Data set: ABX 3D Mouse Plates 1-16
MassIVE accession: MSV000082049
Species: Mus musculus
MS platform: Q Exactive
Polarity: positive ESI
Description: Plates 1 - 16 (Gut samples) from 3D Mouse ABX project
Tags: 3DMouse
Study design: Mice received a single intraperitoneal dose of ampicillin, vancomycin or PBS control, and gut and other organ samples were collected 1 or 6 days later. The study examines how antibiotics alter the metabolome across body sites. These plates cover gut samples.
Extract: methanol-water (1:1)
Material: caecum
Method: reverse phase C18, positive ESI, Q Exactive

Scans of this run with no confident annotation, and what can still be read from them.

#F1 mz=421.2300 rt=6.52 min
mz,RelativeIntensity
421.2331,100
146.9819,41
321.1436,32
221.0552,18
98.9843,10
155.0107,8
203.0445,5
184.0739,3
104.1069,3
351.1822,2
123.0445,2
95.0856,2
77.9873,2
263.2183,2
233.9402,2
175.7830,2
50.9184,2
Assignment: By mass alone: 123.0445 C7H7O2+, 104.1069 C5H14NO+, 95.0856 C7H11+. No formula scored well. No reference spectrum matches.

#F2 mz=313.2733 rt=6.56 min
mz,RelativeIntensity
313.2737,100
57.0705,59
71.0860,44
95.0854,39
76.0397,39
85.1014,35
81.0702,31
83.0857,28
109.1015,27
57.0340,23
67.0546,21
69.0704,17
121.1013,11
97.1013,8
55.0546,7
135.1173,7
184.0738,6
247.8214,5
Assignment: Likely the lipid MG 16:0 (C19H38O4, [M+H-H2O]+). Confidence 0.81.
Peaks: 313.2737 = precursor | 135.1173 = C10H15+ | 121.1013 = C9H13+ | 109.1015 = C8H13+ | 97.1013 = C7H13+ | 95.0854 = C7H11+ | 85.1014 = C6H13+ | 83.0857 = C6H11+ | 81.0702 = C6H9+ | 71.0860 = C5H11+ | 69.0704 = C5H9+ | 67.0546 = C5H7+ | 57.0705 = C4H9+ | 57.0340 = C3H5O+ | 55.0546 = C4H7+

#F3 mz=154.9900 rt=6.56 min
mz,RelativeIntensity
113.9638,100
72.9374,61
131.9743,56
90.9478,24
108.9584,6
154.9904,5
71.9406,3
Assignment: Likely inorganic or metal-containing ion. Confidence 0.80.

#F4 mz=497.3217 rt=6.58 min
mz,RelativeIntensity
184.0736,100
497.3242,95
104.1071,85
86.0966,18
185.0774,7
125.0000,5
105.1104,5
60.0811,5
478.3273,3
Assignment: By mass alone: 104.1071 C5H14NO+, 86.0966 C5H12N+. No formula scored well. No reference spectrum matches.

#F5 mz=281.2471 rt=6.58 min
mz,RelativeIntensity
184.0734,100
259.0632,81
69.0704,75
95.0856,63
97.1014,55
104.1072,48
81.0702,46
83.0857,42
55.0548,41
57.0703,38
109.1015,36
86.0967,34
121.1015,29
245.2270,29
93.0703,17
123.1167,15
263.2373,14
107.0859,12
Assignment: Neutral losses: H2O to 263.2373, 2 H2O to 245.2270. By mass alone: 123.1167 C9H15+, 121.1015 C9H13+, 109.1015 C8H13+, 107.0859 C8H11+, 97.1014 C7H13+, 95.0856 C7H11+, 93.0703 C7H9+, 83.0857 C6H11+, 81.0702 C6H9+, 69.0704 C5H9+, 57.0703 C4H9+, 55.0548 C4H7+. No formula scored well. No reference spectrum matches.

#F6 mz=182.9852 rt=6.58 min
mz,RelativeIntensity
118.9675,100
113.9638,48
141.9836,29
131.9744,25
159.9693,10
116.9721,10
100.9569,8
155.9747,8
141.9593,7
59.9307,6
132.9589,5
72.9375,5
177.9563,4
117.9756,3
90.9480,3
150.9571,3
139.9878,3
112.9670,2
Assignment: Likely inorganic or metal-containing ion. Confidence 0.80.

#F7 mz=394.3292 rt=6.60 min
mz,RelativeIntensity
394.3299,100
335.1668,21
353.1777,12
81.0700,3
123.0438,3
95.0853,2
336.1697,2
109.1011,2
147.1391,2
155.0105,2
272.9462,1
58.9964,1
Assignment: By mass alone: 109.1011 C8H13+, 95.0853 C7H11+, 81.0700 C6H9+. No formula scored well. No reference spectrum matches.

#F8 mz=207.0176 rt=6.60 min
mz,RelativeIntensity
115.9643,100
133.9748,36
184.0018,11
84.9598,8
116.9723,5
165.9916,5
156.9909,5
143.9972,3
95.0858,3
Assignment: Likely inorganic or metal-containing ion. Confidence 0.80.

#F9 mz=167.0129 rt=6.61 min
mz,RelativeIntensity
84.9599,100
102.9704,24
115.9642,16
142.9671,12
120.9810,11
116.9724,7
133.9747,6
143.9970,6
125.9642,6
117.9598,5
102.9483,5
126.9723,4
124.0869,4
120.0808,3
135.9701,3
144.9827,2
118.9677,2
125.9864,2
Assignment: Likely inorganic or metal-containing ion. Confidence 0.80.

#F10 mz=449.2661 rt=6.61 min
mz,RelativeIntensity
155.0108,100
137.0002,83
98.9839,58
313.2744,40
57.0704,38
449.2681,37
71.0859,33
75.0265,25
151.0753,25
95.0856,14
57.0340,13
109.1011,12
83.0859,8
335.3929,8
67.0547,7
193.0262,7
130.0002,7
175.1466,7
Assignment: Likely formula C22H41O7P ([M+H]+, ion C22H42O7P+). Another ion of the same compound would help confirm this. Confidence 0.79.
Peaks: 449.2681 = precursor | 313.2744 = C19H37O3+ | 193.0262 = C6H10O5P+ | 155.0108 = C3H8O5P+ | 151.0753 = C9H11O2+ | 137.0002 = C3H6O4P+ | 109.1011 = C8H13+ | 98.9839 = H4O4P+ | 95.0856 = C7H11+ | 83.0859 = C6H11+ | 71.0859 = C5H11+ | 67.0547 = C5H7+ | 57.0704 = C4H9+ | 57.0340 = C3H5O+

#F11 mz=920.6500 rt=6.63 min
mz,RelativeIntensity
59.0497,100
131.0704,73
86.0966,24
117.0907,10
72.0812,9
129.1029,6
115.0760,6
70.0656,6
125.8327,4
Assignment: Ion formula probably C44H96N3O12P2+. Another ion of the same compound would help confirm this. Confidence 0.67.
Peaks: 131.0704 = C6H11O3+ | 129.1029 = C6H13N2O+ | 117.0907 = C6H13O2+ | 115.0760 = C6H11O2+ | 86.0966 = C5H12N+ | 72.0812 = C4H10N+ | 70.0656 = C4H8N+ | 59.0497 = C3H7O+

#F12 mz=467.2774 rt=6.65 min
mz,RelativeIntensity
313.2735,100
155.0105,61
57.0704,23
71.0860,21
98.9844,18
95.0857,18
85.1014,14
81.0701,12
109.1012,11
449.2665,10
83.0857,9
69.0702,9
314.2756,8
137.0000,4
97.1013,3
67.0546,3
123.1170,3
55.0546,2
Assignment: Ion formula probably C22H44O8P+. Likely class: Glycerophospholipids. Confidence 0.68.
Peaks: 449.2665 = C22H42O7P+ (H2O lost) | 313.2735 = C19H37O3+ | 155.0105 = C3H8O5P+ | 137.0000 = C3H6O4P+ | 109.1012 = C8H13+ | 98.9844 = H4O4P+ | 95.0857 = C7H11+ | 85.1014 = C6H13+ | 83.0857 = C6H11+ | 81.0701 = C6H9+ | 71.0860 = C5H11+ | 69.0702 = C5H9+ | 57.0704 = C4H9+

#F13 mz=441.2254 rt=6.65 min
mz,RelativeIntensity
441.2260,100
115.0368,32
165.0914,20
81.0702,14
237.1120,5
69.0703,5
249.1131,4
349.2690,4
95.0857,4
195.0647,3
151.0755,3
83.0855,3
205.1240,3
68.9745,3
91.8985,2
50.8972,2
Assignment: Tentatively COCC(Cc1ccc(OC)c(OC)c1)C(COC)Cc1ccc(OC)c(OC)c1 or a related isomer (C24H34O6, [M+Na]+). Confidence 0.62.
Structure candidates for C24H34O6 [M+Na]+, most likely first: COCC(Cc1ccc(OC)c(OC)c1)C(COC)Cc1ccc(OC)c(OC)c1 0.46 | other 0.54
Peaks: 441.2260 = precursor | 249.1131 = C14H17O4+ | 237.1120 = C13H17O4+ | 195.0647 = C10H11O4+ | 165.0914 = C10H13O2+ | 151.0755 = C9H11O2+ | 115.0368 = C3H8NaO3+ | 95.0857 = C7H11+ | 83.0855 = C6H11+ | 81.0702 = C6H9+ | 69.0703 = C5H9+

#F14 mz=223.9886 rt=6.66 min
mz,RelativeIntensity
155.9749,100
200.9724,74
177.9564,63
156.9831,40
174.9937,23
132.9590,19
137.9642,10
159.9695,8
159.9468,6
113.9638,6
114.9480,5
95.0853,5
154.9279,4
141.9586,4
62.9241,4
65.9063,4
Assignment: Likely inorganic or metal-containing ion. Confidence 0.80.

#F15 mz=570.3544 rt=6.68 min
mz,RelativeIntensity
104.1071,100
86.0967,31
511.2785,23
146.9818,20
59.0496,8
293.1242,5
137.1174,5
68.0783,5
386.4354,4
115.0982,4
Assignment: Tentatively the lipid LPC 20:2 (C28H54NO7P, [M+Na]+). Confidence 0.53.
Peaks: 511.2785 = C25H45NaO7P+ (C3H9N lost) | 146.9818 = C2H5NaO4P+ | 104.1071 = C5H14NO+ | 86.0967 = C5H12N+ | 59.0496 = C3H7O+

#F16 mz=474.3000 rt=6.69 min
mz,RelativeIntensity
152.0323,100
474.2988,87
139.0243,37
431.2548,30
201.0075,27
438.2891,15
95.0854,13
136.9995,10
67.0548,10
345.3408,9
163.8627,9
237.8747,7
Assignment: By mass alone: 95.0854 C7H11+, 67.0548 C5H7+. No formula scored well. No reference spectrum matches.

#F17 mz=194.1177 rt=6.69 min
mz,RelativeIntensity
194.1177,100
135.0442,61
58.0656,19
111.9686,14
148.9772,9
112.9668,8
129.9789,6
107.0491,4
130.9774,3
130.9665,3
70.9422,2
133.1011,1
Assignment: Likely formula C11H16NO2 ([M]+, ion C11H16NO2+). Confidence 0.74.
Structure candidates for C11H16NO2 [M]+, most likely first: (4-carboxyphenyl)methyl-trimethylazanium, C[N+](C)(C)Cc1ccc(C(=O)O)cc1 0.51 | other 0.49
Peaks: 194.1177 = precursor | 135.0442 = C8H7O2+ (C3H9N lost) | 107.0491 = C7H7O+ (C4H9NO lost) | 58.0656 = C3H8N+

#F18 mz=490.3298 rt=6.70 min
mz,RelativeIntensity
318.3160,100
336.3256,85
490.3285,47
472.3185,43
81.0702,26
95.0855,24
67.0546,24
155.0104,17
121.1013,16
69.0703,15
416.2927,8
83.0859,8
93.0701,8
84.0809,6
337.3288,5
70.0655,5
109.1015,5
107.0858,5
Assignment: Likely formula C25H48NO6P ([M+H]+, ion C25H49NO6P+). Likely class: Glycerophospholipids. Confidence 0.90.
Structure candidates for C25H48NO6P [M+H]+, most likely first: CCCCCC=CCC=CCC=CCCCCCCCNCCOP(=O)(O)OCC(O)CO (in silico) 0.06 | other 0.94
Peaks: 490.3285 = precursor | 472.3185 = C25H47NO5P+ (H2O lost) | 416.2927 = C22H43NO4P+ (C3H6O2 lost) | 336.3256 = C22H42NO+ | 318.3160 = C22H40N+ | 155.0104 = C3H8O5P+ | 121.1013 = C9H13+ | 109.1015 = C8H13+ | 107.0858 = C8H11+ | 95.0855 = C7H11+ | 93.0701 = C7H9+ | 84.0809 = C5H10N+ | 83.0859 = C6H11+ | 81.0702 = C6H9+ | 70.0655 = C4H8N+ | 69.0703 = C5H9+ | 67.0546 = C5H7+

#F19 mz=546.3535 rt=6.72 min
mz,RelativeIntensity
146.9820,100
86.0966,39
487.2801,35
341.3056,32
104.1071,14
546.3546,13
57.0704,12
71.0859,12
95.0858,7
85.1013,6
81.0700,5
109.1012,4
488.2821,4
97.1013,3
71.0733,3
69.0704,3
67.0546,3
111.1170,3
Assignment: Likely formula C26H54NO7P ([M+Na]+, ion C26H54NNaO7P+). Likely class: Glycerophospholipids. Confidence 1.00.
Peaks: 546.3546 = precursor | 487.2801 = C23H45NaO7P+ (C3H9N lost) | 341.3056 = C21H41O3+ | 146.9820 = C2H5NaO4P+ | 109.1012 = C8H13+ | 104.1071 = C5H14NO+ | 95.0858 = C7H11+ | 86.0966 = C5H12N+ | 85.1013 = C6H13+ | 81.0700 = C6H9+ | 71.0859 = C5H11+ | 57.0704 = C4H9+

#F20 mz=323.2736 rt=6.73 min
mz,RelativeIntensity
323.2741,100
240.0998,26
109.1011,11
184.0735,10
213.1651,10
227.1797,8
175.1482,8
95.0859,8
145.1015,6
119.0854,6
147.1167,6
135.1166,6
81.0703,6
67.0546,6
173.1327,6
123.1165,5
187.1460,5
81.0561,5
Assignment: By mass alone: 173.1327 C13H17+, 147.1167 C11H15+, 145.1015 C11H13+, 135.1166 C10H15+, 123.1165 C9H15+, 119.0854 C9H11+, 109.1011 C8H13+, 95.0859 C7H11+, 81.0703 C6H9+, 67.0546 C5H7+. No formula scored well. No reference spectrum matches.

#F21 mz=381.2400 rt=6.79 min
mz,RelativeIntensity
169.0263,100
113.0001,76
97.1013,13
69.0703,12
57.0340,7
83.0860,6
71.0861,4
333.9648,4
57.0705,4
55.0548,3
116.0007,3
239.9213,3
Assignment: Ion formula probably C23H34NaO3+. Another ion of the same compound would help confirm this. Confidence 0.77.
Peaks: 169.0263 = C9H6NaO2+ | 97.1013 = C7H13+ | 83.0860 = C6H11+ | 71.0861 = C5H11+ | 69.0703 = C5H9+ | 57.0340 = C3H5O+

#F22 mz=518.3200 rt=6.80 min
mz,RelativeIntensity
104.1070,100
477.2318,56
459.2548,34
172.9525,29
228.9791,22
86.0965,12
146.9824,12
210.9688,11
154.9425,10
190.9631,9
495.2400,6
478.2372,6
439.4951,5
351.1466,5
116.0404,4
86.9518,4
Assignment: Ion formula probably C24H50NNaO7P+. Another ion of the same compound would help confirm this.

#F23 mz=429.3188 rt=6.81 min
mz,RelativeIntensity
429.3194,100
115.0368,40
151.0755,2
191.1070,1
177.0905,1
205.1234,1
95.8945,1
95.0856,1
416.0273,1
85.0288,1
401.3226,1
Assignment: Likely formula C22H46O6 ([M+Na]+, ion C22H46NaO6+). Confidence 0.74.
Peaks: 429.3194 = precursor | 115.0368 = C3H8NaO3+

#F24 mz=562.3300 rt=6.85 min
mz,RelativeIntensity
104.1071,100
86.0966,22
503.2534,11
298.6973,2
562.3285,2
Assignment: Tentatively the lipid LPC 18:0 (C26H54NO7P, [M+K]+). Confidence 0.56.
Peaks: 562.3285 = precursor | 503.2534 = C23H45KO7P+ (C3H9N lost) | 104.1071 = C5H14NO+ | 86.0966 = C5H12N+

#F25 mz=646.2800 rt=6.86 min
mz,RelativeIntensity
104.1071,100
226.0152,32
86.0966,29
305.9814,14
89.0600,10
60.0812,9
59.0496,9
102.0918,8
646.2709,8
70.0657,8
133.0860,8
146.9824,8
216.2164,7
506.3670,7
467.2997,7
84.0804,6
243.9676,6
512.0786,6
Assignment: By mass alone: 133.0860 C6H13O3+, 104.1071 C5H14NO+, 102.0918 C5H12NO+, 89.0600 C4H9O2+, 86.0966 C5H12N+, 84.0804 C5H10N+, 70.0657 C4H8N+, 60.0812 C3H10N+, 59.0496 C3H7O+. Tentative formulas, best first: C24H50NNaO15P+, score 0.09. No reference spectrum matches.
